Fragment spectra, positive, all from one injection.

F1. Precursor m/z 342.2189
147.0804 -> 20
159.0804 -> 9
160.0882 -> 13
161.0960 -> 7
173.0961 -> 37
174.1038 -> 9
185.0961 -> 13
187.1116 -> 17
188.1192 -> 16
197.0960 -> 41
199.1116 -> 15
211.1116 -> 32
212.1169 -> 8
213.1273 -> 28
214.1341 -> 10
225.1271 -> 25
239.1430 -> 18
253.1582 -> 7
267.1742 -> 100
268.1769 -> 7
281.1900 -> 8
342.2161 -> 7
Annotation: Likely calcium adduct ion: CaC16H34N2O3+. Elutes at 6.3 min.

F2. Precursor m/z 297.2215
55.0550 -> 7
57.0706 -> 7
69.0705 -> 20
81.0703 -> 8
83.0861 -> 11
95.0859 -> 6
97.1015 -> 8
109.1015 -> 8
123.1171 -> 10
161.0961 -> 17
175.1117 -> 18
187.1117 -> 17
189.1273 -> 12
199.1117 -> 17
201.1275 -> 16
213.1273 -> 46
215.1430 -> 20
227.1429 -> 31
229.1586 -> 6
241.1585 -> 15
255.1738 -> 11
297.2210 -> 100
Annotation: Small ions: 161.0961 C11H13O+, 123.1171 C9H15+, 109.1015 C8H13+, 97.1015 C7H13+, 95.0859 C7H11+, 83.0861 C6H11+, 81.0703 C6H9+. Elutes at 6.4 min.

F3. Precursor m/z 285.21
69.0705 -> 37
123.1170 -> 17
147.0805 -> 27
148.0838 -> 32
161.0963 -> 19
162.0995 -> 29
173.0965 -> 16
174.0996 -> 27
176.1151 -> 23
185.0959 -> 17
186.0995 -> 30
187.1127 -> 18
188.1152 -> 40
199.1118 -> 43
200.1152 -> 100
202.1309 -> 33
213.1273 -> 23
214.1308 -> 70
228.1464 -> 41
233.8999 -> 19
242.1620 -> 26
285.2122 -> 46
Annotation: Small ions: 123.1170 C9H15+. Elutes at 6.3 min.

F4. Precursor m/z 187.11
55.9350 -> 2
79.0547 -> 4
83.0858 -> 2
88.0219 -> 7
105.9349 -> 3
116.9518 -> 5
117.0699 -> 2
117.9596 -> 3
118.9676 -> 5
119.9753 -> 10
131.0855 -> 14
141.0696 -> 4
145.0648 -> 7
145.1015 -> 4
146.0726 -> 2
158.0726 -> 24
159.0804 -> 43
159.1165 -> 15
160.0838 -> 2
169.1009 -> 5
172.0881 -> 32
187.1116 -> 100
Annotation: Small ions: 159.0804 C11H11O+, 145.1015 C11H13+, 141.0696 C11H9+, 131.0855 C10H11+, 117.0699 C9H9+, 83.0858 C6H11+, 79.0547 C6H7+. Elutes at 6.4 min.

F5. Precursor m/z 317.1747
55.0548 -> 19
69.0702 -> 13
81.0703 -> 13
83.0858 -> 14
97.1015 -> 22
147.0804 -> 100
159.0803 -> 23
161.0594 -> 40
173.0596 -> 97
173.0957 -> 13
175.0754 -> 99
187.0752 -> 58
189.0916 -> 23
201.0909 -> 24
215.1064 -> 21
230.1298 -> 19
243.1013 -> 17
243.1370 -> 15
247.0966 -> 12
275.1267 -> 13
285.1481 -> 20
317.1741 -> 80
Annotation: Small ions: 159.0803 C11H11O+, 147.0804 C10H11O+, 97.1015 C7H13+, 83.0858 C6H11+, 81.0703 C6H9+, 69.0702 C5H9+. Elutes at 6.3 min.

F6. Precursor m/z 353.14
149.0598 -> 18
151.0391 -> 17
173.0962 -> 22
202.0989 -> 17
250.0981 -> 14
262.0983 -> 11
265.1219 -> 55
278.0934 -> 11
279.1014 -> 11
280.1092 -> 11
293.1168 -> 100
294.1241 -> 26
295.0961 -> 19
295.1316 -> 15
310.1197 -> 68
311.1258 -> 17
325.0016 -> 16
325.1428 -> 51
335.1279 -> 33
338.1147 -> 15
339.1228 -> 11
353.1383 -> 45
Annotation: Not annotated. Elutes at 6.4 min.

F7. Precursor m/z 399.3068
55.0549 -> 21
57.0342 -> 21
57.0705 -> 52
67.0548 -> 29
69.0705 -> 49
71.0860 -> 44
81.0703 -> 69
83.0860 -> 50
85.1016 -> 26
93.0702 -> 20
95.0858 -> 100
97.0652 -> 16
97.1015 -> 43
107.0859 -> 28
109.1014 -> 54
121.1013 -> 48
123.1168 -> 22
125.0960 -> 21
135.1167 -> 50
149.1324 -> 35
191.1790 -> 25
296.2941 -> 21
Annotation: Small ions: 149.1324 C11H17+, 135.1167 C10H15+, 125.0960 C8H13O+, 123.1168 C9H15+, 121.1013 C9H13+, 109.1014 C8H13+, 107.0859 C8H11+, 97.1015 C7H13+, 97.0652 C6H9O+, 95.0858 C7H11+, 93.0702 C7H9+, 85.1016 C6H13+, 83.0860 C6H11+, 81.0703 C6H9+, 71.0860 C5H11+, 69.0705 C5H9+, 67.0548 C5H7+. Elutes at 6.3 min.

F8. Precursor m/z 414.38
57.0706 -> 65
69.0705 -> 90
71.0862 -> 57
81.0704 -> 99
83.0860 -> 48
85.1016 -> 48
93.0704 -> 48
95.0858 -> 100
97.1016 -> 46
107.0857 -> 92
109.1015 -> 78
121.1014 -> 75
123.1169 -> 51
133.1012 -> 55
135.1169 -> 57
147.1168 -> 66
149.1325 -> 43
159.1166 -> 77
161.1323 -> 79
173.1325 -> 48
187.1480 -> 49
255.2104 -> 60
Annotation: Tentative composition C29H49O+. What was isolated is the M+1 isotope of that ion. Elutes at 6.2 min.

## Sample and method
Sample origin: Euphorbiaceae
MS platform: Q-Exactive Plus
Preparation in this study: Crude EtOAc extracts of plant material; LC-MS/MS on Q-Exactive Plus, data-dependent MS2, positive ionisation.
Sample metadata: material: plant crude extract; method: Q-Exactive Plus, ddMS2, positive mode; setting: New Caledonia; extract: ethyl acetate
Title: New Caledonian Euphorbiaceae part2
